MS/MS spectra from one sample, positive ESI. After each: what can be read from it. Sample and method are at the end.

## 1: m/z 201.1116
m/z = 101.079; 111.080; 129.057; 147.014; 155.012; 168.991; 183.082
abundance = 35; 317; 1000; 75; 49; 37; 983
Best ion formula, uncertain: C10H17O4+. A better scan would help confirm this. Much of the strong signal is not assigned to this ion. Observed at 7.7 min.

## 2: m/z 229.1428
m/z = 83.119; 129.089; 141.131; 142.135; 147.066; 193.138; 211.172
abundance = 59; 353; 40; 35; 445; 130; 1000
Best ion formula, uncertain: C12H21O4+. A better scan would help confirm this. Much of the strong signal is not assigned to this ion. Observed at 7.7 min.

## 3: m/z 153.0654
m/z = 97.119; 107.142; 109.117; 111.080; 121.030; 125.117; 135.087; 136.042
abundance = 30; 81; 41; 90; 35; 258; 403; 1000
Best ion formula, uncertain: C7H9N2O2+. Observed at 7.7 min.

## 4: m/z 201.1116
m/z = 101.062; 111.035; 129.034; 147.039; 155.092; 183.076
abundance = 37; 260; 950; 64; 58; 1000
Best ion formula, uncertain: C10H17O4+. A better scan would help confirm this. Much of the strong signal is not assigned to this ion. Observed at 7.7 min.

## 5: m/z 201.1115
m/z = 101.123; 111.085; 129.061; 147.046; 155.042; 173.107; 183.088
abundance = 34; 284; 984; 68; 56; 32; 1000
Best ion formula, uncertain: C10H17O4+. A better scan would help confirm this. Much of the strong signal is not assigned to this ion. Observed at 7.7 min.

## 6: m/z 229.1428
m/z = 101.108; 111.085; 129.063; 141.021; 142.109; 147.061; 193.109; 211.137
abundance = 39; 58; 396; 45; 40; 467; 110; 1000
Best ion formula, uncertain: C12H21O4+. A better scan would help confirm this. Much of the strong signal is not assigned to this ion. Observed at 7.7 min.

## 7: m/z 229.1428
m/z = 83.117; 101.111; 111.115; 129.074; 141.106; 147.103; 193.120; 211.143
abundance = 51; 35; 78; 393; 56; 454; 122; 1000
Best ion formula, uncertain: C12H21O4+. A better scan would help confirm this. Much of the strong signal is not assigned to this ion. Observed at 7.7 min.

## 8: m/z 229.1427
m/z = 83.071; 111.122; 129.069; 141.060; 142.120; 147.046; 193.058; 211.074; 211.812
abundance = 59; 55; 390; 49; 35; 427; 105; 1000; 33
Best ion formula, uncertain: C12H21O4+. A better scan would help confirm this. Much of the strong signal is not assigned to this ion. Observed at 7.8 min.

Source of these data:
MS platform: LTQ Orbitrap Velos (Thermo Scientific)
Preparation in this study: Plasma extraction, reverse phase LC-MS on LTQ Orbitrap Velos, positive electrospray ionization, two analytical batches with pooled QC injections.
Run type: pooled QC
Title: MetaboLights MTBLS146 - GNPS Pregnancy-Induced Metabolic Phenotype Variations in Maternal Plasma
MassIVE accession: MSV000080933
